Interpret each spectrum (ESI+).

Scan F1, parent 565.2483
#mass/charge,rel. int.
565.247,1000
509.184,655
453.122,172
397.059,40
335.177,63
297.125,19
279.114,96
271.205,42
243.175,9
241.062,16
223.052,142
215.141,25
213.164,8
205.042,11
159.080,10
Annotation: Tentative composition C29H43O7P2+. Estimated probability 0.58. Elutes at 4.7 min.
Peak assignments: 223.052 = C11H12O3P+; 271.205 = C19H27O+; 279.114 = C15H20O3P+; 335.177 = C19H28O3P+; 397.059 = C17H19O7P2+; 453.122 = C21H27O7P2+; 509.184 = C25H35O7P2+ loss of C4H8; 565.247 = precursor

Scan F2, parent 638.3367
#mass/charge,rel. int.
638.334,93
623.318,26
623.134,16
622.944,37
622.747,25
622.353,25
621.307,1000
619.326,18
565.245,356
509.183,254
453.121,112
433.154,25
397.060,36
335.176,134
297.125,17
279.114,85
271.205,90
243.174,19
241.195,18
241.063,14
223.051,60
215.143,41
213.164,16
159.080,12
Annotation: Tentative composition C33H54NO7P2+. Estimated probability 0.59. Elutes at 4.7 min.
Peak assignments: 215.143 = C15H19O+; 223.051 = C11H12O3P+; 271.205 = C19H27O+; 279.114 = C15H20O3P+; 453.121 = C21H27O7P2+; 509.183 = C25H35O7P2+; 565.245 = C29H43O7P2+ loss of C4H11N; 621.307 = C33H51O7P2+ loss of NH3; 638.334 = precursor
Ranked candidates for C33H50O7P2 [M+NH4]+: CC(C)(C)c1ccc(OP2OCC3(CO2)COP(=O)(Oc2ccc(C(C)(C)C)cc2C(C)(C)C)OC3)c(C(C)(C)C)c1 38%; other 62%

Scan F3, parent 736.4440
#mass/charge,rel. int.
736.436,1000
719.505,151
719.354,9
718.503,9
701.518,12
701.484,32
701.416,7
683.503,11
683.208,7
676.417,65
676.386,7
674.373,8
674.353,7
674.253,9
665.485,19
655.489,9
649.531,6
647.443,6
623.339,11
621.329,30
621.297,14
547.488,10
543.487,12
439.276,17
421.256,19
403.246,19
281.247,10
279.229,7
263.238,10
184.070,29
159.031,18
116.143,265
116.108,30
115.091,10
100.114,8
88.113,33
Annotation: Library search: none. Formula: undetermined. Small ions: 116.143 C7H18N+, 116.108 C6H14NO+. Elutes at 4.8 min.

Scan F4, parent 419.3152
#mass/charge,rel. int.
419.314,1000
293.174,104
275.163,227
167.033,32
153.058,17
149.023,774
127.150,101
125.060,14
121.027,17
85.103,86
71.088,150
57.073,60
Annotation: [M+H]+ of C26H42O4; probably Diisononyl phthalate, CC(C)CCCCCCOC(=O)c1ccccc1C(=O)OCCCCCCC(C)C or a near isomer. Estimated probability 0.88. Elutes at 4.9 min.
Peak assignments: 149.023 = C8H5O3+; 167.033 = C8H7O4+; 275.163 = C17H23O3+; 293.174 = C17H25O4+; 419.314 = precursor
Ranked candidates for C26H42O4 [M+H]+: Diisononyl phthalate, CC(C)CCCCCCOC(=O)c1ccccc1C(=O)OCCCCCCC(C)C 38%; Bis(3,5,5-trimethylhexyl) phthalate, CC(CCOC(=O)c1ccccc1C(=O)OCCC(C)CC(C)(C)C)CC(C)(C)C 8%; other 54%

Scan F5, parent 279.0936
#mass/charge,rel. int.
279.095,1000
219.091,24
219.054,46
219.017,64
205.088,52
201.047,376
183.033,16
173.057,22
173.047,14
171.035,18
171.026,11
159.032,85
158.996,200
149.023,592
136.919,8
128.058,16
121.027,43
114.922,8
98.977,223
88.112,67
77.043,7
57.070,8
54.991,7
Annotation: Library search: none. Formula: undetermined. Neutral losses: C6H6 to 201.047. Small ions: 88.112 C5H14N+. Elutes at 5.0 min.

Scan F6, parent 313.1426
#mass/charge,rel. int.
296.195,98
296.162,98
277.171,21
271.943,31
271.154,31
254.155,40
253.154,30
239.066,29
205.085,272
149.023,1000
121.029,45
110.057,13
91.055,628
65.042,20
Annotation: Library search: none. Candidate ion formulas, none certain: C19H21O4+ (score 0.92, explains 52%). The first would be C19H20O4 as [M+H]+. Assuming C19H21O4+: assigned ions: 205.085 C12H13O3+, 149.023 C8H5O3+, 121.029 C7H5O2+, 91.055 C7H7+. Elutes at 5.0 min.

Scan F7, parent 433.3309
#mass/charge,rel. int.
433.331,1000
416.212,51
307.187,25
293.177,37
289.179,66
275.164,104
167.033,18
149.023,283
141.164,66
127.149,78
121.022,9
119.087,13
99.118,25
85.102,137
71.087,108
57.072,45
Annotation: Ion C27H45O4+, likely [M+H]+ of C27H44O4; structure open. Estimated probability 1.00. Elutes at 5.1 min.
Peak assignments: 85.102 = C6H13+; 141.164 = C10H21+; 149.023 = C8H5O3+; 167.033 = C8H7O4+; 275.164 = C17H23O3+; 289.179 = C18H25O3+; 433.331 = precursor
Ranked candidates for C27H44O4 [M+H]+: 2-O-decyl 1-O-nonyl benzene-1,2-dicarboxylate, CCCCCCCCCCOC(=O)c1ccccc1C(=O)OCCCCCCCCC 30%; CC(C)CCCCCCCOC(=O)c1ccccc1C(=O)OCCCCCCC(C)C 3%; CC(CCCOC(=O)c1ccccc1C(=O)OCCC(C)CC(C)(C)C)CC(C)(C)C (in silico) 3%; other 64%

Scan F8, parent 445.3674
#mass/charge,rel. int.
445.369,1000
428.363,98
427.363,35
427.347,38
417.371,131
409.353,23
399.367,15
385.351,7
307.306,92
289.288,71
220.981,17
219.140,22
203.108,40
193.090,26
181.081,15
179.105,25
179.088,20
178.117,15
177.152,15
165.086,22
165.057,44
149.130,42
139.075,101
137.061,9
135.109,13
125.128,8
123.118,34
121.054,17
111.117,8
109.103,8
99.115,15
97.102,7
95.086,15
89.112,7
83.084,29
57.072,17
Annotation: Tentative composition C29H49O3+. This scan alone may not settle the call. Elutes at 5.1 min.

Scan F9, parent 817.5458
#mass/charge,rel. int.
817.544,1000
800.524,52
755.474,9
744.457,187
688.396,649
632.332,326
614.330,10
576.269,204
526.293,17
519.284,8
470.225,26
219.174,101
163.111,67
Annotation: Tentative composition C48H73N4O7+. This scan alone may not settle the call. Estimated probability 0.71. Elutes at 5.1 min.
Peak assignments: 163.111 = C11H15O+; 219.174 = C15H23O+; 470.225 = C25H32N3O6+; 576.269 = C32H38N3O7+; 632.332 = C36H46N3O7+; 688.396 = C40H54N3O7+; 744.457 = C44H62N3O7+ loss of C4H11N; 800.524 = C48H70N3O7+ loss of NH3; 817.544 = precursor

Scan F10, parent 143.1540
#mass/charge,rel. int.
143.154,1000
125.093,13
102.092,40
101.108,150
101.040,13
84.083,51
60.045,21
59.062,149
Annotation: Tentative composition C8H19N2+. This ion alone may not settle the call. Elutes at 5.1 min.

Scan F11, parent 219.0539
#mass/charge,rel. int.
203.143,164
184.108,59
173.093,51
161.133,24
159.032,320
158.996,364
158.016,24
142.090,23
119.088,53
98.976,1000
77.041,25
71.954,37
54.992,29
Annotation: Reads as metal adduct ion. Estimated probability 0.60. Elutes at 5.1 min.

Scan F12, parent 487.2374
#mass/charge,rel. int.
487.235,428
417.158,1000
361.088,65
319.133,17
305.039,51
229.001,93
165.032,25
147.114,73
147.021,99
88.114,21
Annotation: Ion C24H41O6P2+, likely [M+H]+ of C24H40O6P2; structure open. Estimated probability 0.77. Elutes at 5.1 min.
Peak assignments: 147.021 = C5H8O3P+; 229.001 = C5H11O6P2+; 417.158 = C19H31O6P2+ loss of C5H10; 487.235 = precursor
Ranked candidates for C24H40O6P2 [M+H]+: CC(C)(C)COP1OCC2(CO1)COP(Oc1ccc(C(C)(C)C)cc1C(C)(C)C)OC2 (in silico) 20%; other 80%

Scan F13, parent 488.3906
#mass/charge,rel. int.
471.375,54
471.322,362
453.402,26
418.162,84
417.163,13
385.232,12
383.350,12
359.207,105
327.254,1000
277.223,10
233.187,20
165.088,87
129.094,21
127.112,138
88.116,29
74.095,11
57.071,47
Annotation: Tentative composition C27H54NO6+. Elutes at 5.1 min.
Peak assignments: 127.112 = C8H15O+; 327.254 = C19H35O4+

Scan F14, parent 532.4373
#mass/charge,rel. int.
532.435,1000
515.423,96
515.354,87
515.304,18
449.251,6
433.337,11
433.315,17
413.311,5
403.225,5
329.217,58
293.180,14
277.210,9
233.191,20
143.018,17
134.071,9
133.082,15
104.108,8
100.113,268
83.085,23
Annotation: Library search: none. Formula: undetermined. Small ions: 100.113 C6H14N+, 83.085 C6H11+. Elutes at 5.1 min.

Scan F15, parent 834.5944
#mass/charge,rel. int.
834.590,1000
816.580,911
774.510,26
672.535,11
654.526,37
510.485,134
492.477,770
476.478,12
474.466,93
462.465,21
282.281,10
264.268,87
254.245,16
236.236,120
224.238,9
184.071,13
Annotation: A weak lead: Hex2Cer 32:1;O2, C44H83NO13, [M+H]+. Estimated probability 0.57. Elutes at 5.2 min.
Peak assignments: 236.236 = C16H30N+; 264.268 = C18H34N+; 474.466 = C32H60NO+; 492.477 = C32H62NO2+; 510.485 = C32H64NO3+; 654.526 = C38H72NO7+; 816.580 = C44H82NO12+ loss of H2O; 834.590 = precursor

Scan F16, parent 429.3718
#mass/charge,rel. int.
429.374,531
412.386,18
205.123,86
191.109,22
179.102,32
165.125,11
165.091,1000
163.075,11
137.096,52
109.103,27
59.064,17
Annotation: Ion C29H49O2+, likely [M+H]+ of C29H48O2; structure open. Estimated probability 0.84. Elutes at 5.2 min.
Peak assignments: 137.096 = C9H13O+; 165.091 = C10H13O2+; 205.123 = C13H17O2+; 429.374 = precursor
Ranked candidates for C29H48O2 [M+H]+: Cc1c(C)c2c(c(C)c1O)CCC(C)(C=CCC(C)CCCC(C)CCCC(C)C)O2 19%; Cc1c(C)c2c(c(C)c1O)CCC(C)(CCCC(C)CCCC(C)CCC1CC1C)O2 5%; C=C(C)C(CCC(C)CCCC(C)C)CCC1(C)CCc2c(C)c(O)c(C)c(C)c2O1 4%; CCCCCCCCCCCCCC=CCC1(C)CCc2c(C)c(O)c(C)c(C)c2O1 3%; other 69%

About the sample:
Run details: method: positive mode; run type: pooled QC
Study: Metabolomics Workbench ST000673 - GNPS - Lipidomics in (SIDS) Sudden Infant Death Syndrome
